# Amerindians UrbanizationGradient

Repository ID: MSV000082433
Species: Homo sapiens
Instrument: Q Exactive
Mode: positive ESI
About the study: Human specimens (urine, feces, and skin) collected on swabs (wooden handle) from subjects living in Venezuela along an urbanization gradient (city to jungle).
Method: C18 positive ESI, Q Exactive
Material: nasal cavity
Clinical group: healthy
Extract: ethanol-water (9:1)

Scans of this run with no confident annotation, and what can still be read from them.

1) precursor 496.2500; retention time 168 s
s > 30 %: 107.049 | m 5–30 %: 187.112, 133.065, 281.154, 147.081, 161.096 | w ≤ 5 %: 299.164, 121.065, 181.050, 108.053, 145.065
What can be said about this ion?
Fragment formulas: 187.112 C13H15O+, 107.049 C7H7O+. [M+NH4]+ of C25H34O9; a weak lead is OCC1OC(OC(CCc2ccc(O)cc2)CC(O)CCc2ccc(O)cc2)C(O)C(O)C1O or something close to it.
Possible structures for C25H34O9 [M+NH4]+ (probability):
- OCC1OC(OC(CCc2ccc(O)cc2)CC(O)CCc2ccc(O)cc2)C(O)C(O)C1O: 52%
- OCC1OC(OC(CCc2ccc(O)cc2)C(O)CCCc2ccc(O)cc2)C(O)C(O)C1O: 6%
- none of these: 42%

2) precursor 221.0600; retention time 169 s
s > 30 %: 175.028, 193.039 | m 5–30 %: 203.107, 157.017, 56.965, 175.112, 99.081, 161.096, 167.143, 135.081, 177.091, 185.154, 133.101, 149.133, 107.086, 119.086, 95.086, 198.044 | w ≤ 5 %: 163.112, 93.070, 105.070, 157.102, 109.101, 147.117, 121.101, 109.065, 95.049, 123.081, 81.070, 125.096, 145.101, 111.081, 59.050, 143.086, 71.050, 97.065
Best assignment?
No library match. No formula scored well.

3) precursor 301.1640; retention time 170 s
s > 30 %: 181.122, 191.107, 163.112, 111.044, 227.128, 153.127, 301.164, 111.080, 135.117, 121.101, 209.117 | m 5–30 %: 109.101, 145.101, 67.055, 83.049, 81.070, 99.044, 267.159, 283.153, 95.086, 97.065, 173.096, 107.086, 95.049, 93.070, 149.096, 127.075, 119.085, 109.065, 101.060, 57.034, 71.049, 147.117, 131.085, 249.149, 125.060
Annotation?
Main product ions: 227.128 C12H19O4+, 191.107 C12H15O2+, 181.122 C11H17O2+, 163.112 C11H15O+, 153.127 C10H17O+, 111.044 C6H7O2+. Ion formula probably C15H25O6+.

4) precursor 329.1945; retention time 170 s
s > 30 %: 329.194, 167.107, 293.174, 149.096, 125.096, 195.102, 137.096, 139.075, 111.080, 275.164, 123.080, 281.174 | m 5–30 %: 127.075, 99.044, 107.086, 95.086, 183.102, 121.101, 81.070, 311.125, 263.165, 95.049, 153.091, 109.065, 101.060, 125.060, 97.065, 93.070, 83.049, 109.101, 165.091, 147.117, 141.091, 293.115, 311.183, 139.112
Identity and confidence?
Likely formula C17H28O6 ([M+H]+, ion C17H29O6+).

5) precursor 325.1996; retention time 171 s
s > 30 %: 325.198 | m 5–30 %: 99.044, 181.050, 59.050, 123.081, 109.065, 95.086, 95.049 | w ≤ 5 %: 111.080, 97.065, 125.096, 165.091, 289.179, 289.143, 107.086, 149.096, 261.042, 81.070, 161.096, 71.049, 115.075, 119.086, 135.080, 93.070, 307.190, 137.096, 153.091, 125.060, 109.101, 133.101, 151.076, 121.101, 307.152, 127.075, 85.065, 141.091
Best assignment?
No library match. Formula candidates: C18H29O5+ (91% of fragment height). If C18H29O5+: main product ions: 181.050 C9H9O4+, 109.065 C7H9O+, 99.044 C5H7O2+, 59.050 C3H7O+. Losses from the precursor: H2O to 307.190, 2 H2O to 289.179.

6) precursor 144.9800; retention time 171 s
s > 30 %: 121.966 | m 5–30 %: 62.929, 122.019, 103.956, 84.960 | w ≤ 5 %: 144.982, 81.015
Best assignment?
Reads as inorganic or metal-containing ion.

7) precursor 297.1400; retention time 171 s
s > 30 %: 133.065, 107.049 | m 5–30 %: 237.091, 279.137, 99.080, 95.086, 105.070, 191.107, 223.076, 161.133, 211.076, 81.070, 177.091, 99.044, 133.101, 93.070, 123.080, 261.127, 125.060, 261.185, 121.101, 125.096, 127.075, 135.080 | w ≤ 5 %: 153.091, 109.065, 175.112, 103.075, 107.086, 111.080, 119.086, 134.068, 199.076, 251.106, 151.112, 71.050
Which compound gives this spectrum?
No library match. No formula scored well. By mass alone: 105.070 C8H9+, 95.086 C7H11+, 93.070 C7H9+, 81.070 C6H9+.

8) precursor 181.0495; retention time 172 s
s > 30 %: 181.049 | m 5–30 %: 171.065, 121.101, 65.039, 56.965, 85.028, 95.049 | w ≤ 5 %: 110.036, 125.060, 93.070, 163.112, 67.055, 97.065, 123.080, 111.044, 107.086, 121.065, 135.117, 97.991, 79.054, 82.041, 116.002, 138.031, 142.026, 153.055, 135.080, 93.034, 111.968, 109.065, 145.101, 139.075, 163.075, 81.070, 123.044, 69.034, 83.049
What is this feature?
[M+H-H2O]+ of C9H10O5; best candidate, uncertain: Syringic acid, COc1cc(C(=O)O)cc(OC)c1O.
Possible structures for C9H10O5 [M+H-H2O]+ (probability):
- Syringic acid, COc1cc(C(=O)O)cc(OC)c1O: 56%
- 3-Hydroxy-4,5-dimethoxybenzoic acid, COc1cc(C(=O)O)cc(O)c1OC: 5%
- none of these: 39%

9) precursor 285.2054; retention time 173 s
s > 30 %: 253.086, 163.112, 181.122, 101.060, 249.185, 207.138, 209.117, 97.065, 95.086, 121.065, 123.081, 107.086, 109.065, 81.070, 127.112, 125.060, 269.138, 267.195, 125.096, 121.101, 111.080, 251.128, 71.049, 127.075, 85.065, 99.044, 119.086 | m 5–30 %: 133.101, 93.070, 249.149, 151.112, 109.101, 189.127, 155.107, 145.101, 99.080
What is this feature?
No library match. No formula scored well. Losses from the precursor: H2O to 267.195, 2 H2O to 249.185. By mass alone: 109.101 C8H13+, 107.086 C8H11+, 95.086 C7H11+, 93.070 C7H9+, 81.070 C6H9+.

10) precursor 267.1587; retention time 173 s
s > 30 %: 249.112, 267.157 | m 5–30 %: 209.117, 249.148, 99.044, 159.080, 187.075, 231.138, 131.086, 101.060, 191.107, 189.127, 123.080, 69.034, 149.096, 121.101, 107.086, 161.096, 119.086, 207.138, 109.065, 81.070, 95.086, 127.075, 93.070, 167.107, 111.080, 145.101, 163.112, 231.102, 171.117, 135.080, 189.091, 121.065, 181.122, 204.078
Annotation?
Ion formula C15H23O4+; adduct and structure open. A better scan would help confirm this.
Possible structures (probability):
- CC1=COC2OC3(C)CCC4C(C)CCC1C24OO3 as [M+H]+: 10%
- Dihydroartemisinin, CC1CCC2C(C)C(O)OC3OC4(C)CCC1C32OO4 as [M+H-H2O]+: 6%
- CC1CCC2C(C)C(O)OC3OCC4(C)CC1C32OO4 as [M+H-H2O]+: 3%
- none of these: 81%

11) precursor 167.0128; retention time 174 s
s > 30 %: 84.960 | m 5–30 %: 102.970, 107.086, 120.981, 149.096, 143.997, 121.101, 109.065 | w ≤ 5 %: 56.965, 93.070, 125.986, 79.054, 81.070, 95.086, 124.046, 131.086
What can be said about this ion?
Reads as calcium adduct ion (CaC5H7N2O2+).

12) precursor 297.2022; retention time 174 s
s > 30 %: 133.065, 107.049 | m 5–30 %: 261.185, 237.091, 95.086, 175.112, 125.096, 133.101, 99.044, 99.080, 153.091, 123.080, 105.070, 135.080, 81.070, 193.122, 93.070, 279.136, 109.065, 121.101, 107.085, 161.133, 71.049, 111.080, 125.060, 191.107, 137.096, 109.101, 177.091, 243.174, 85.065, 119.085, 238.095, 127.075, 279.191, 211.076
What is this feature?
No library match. No formula scored well. By mass alone: 95.086 C7H11+, 93.070 C7H9+, 81.070 C6H9+.

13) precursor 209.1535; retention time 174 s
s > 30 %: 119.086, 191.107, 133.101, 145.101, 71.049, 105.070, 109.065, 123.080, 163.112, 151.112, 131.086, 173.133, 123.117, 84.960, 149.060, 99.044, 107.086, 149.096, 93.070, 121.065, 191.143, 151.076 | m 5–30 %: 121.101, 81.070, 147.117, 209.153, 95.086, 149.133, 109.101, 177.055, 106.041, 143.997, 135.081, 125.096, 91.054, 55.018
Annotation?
Main product ions: 145.101 C11H13+, 119.086 C9H11+. Likely formula C13H20O2 ([M+H]+, ion C13H21O2+).
Possible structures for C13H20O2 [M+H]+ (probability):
- CC(=O)C=CC12OC1(C)CCCC2(C)C: 4%
- CC(=O)C=CC1C(C)=CC(O)CC1(C)C: 4%
- CC(=O)C=CC1C(C)=CCC(O)C1(C)C: 4%
- none of these: 88%

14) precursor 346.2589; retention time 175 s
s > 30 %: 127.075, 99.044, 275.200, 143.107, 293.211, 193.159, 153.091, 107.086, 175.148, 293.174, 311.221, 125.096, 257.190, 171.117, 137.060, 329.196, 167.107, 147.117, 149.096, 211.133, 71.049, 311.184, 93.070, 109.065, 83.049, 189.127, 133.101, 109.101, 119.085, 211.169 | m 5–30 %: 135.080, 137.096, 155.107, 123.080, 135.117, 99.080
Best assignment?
Assigned ions: 127.075 C7H11O2+, 99.044 C5H7O2+. Likely formula C18H32O5 ([M+NH4]+, ion C18H36NO5+).

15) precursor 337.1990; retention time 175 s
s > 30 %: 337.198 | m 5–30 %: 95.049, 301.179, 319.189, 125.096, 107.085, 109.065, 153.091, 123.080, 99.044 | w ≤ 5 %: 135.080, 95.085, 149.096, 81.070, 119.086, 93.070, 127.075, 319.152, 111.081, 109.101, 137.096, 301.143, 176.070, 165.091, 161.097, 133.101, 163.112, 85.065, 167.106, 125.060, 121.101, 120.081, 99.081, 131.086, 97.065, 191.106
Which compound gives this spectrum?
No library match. Formula candidates: C19H29O5+ (96% of fragment height). Losses from the precursor: H2O to 319.189, 2 H2O to 301.179. By mass alone: 131.086 C10H11+, 119.086 C9H11+, 109.101 C8H13+, 107.085 C8H11+, 95.085 C7H11+, 93.070 C7H9+, 81.070 C6H9+.
